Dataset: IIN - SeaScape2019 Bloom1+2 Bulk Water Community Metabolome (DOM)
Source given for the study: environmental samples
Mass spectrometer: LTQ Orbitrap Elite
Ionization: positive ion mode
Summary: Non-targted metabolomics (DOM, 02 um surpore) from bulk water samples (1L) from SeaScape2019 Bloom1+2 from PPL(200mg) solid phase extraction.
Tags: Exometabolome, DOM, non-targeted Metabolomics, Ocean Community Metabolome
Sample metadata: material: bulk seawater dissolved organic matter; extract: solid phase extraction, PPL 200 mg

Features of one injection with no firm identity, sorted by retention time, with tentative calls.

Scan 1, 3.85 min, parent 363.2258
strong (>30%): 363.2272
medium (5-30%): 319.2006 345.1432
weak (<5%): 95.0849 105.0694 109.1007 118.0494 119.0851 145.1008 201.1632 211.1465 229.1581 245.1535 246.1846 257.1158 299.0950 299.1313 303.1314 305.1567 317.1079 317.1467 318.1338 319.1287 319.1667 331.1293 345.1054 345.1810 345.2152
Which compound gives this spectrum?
Losses from the precursor: H2O to 345.2152. Ion formula probably C20H31N2O4+.

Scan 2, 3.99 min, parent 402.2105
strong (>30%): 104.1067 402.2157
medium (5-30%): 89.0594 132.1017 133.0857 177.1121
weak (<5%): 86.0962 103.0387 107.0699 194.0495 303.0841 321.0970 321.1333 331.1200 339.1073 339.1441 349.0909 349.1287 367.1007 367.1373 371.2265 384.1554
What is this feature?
Low-mass fragments fit 133.0857 C6H13O3+, 104.1067 C5H14NO+, 89.0594 C4H9O2+. Formula candidates: C19H32NO8+ (score 0.40, explains 50%).

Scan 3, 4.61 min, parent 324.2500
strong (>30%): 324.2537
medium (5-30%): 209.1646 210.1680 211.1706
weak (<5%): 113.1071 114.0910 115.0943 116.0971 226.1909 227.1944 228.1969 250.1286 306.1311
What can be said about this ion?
Low-mass fragments fit 114.0910 C6H12NO+, 113.1071 C6H13N2+.

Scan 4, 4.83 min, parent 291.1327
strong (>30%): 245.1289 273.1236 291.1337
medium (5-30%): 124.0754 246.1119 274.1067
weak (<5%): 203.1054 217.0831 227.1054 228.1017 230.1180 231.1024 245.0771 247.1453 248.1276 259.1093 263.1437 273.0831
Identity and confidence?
Losses from the precursor: NH3 to 274.1067, H2O to 273.1236, CH3NO to 246.1119, CH2O2 to 245.1289. Assigned ions: 274.1067 C15H16NO4+, 246.1119 C14H16NO3+. Ion formula C15H19N2O4+; adduct and structure open.

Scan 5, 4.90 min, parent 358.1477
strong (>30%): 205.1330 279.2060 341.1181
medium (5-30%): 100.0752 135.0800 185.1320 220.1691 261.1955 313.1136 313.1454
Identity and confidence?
Low-mass fragments fit 135.0800 C9H11O+, 100.0752 C5H10NO+.

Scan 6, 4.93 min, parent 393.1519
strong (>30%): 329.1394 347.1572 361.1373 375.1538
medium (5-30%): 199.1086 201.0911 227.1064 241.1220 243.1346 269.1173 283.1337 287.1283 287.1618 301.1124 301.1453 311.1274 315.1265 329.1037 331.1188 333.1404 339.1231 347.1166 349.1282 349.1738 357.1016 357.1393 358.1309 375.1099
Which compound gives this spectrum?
Ion formula probably C20H25O8+. This spectrum alone may not be enough to confirm it.

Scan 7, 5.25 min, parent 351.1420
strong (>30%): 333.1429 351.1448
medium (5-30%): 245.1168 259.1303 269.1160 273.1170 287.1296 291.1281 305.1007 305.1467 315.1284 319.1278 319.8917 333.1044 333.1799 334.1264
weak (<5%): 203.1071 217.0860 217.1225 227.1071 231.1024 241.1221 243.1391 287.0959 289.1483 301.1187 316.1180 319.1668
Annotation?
Likely calcium adduct ion: CaC13H26N3O4Na+.

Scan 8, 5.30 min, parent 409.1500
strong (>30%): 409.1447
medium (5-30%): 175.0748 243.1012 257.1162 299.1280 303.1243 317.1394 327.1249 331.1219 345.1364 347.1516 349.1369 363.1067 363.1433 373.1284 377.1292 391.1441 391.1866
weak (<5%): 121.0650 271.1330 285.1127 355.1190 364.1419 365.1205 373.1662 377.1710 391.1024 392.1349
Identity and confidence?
Losses from the precursor: 3 H2O to 355.1190.

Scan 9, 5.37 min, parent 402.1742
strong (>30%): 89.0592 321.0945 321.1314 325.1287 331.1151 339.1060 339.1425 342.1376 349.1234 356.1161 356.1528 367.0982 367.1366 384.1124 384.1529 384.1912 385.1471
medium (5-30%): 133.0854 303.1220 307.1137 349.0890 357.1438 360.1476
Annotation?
Peaks explained: 367.1366 C18H23O8+, 339.1425 C17H23O7+, 339.1060 C16H19O8+, 321.1314 C17H21O6+. Ion formula probably C18H28NO9+.

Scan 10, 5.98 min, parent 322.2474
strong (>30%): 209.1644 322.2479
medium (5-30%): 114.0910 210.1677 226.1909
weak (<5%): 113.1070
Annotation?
Peaks explained: 226.1909 C12H24N3O+, 209.1644 C12H21N2O+, 114.0910 C6H12NO+. Ion formula probably C18H32N3O2+.

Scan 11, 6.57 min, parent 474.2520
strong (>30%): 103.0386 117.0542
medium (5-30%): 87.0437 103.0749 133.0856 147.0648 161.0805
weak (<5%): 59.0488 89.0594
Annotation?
Likely COC(=O)COCCOCCOCCOCCOCCOCCOCCOCC(=O)O (C19H36O12, [M+NH4]+). Class: Carboxylic acids and derivatives.
Candidates for C19H36O12 [M+NH4]+, with the chance of each: COC(=O)COCCOCCOCCOCCOCCOCCOCCOCC(=O)O, p=0.72 | other, p=0.28

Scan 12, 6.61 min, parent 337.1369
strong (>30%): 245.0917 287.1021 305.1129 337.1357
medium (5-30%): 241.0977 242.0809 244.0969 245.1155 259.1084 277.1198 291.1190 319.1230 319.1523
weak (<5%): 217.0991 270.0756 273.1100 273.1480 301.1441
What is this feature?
Formula candidates: C16H21N2O6+ (score 0.48, explains 45%).

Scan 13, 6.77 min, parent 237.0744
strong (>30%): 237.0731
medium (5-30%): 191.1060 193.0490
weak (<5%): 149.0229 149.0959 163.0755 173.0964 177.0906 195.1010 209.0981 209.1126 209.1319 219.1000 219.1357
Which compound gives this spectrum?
Low-mass fragments fit 149.0959 C10H13O+. Formula candidates: C12H13O5+ (score 0.92, explains 41%). If right, neutral C12H12O5, [M+H]+.

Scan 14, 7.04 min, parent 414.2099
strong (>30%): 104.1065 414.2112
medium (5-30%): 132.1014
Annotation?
Low-mass fragments fit 132.1014 C6H14NO2+, 104.1065 C5H14NO+. Formula candidates: C20H32NO8+ (score 0.87, explains 74%).

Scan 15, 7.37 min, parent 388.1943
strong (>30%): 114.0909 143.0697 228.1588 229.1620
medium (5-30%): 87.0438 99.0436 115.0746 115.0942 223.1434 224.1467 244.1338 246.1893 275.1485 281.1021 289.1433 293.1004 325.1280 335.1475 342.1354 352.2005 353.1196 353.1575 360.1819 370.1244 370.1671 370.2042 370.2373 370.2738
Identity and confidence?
Ion formula probably C18H30NO8+. A better scan would help confirm this.

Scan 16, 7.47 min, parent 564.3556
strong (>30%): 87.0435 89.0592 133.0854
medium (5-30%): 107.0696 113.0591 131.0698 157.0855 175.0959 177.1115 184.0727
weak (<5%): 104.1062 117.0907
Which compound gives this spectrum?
Likely dodecaethylene glycol, OCCOCCOCCOCCOCCOCCOCCOCCOCCOCCOCCOCCO (C24H50O13, [M+NH4]+). Class: Organooxygen compounds.
Candidates for C24H50O13 [M+NH4]+, with the chance of each: dodecaethylene glycol, OCCOCCOCCOCCOCCOCCOCCOCCOCCOCCOCCOCCO, p=0.85 | other, p=0.15

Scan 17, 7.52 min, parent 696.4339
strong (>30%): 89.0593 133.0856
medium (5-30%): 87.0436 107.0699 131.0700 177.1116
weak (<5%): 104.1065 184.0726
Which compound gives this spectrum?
Likely HO-PEG15-OH, OCCOCCOCCOCCOCCOCCOCCOCCOCCOCCOCCOCCOCCOCCOCCO (C30H62O16, [M+NH4]+). Class: Organooxygen compounds.
Candidates for C30H62O16 [M+NH4]+, with the chance of each: HO-PEG15-OH, OCCOCCOCCOCCOCCOCCOCCOCCOCCOCCOCCOCCOCCOCCOCCO, p=0.89 | other, p=0.11

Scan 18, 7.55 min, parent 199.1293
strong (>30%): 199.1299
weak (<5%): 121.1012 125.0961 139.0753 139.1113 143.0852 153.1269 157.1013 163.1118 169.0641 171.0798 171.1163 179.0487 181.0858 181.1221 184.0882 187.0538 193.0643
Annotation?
Ion formula probably C9H20NaO3+. This ion alone may not settle the call.

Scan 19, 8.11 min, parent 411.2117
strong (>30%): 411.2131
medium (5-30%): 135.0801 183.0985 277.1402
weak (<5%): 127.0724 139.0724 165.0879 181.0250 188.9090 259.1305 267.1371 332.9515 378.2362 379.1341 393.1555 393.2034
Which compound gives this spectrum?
Likely formula C21H26N6O3 ([M+H]+, ion C21H27N6O3+). Class: Benzene and substituted derivatives.
Candidates for C21H26N6O3 [M+H]+, with the chance of each: CC(C)(c1ccc(O)cc1)c1ccc(OCC(O)CNc2nc(N)nc(N)n2)cc1 (in silico), p=0.21 | other, p=0.79
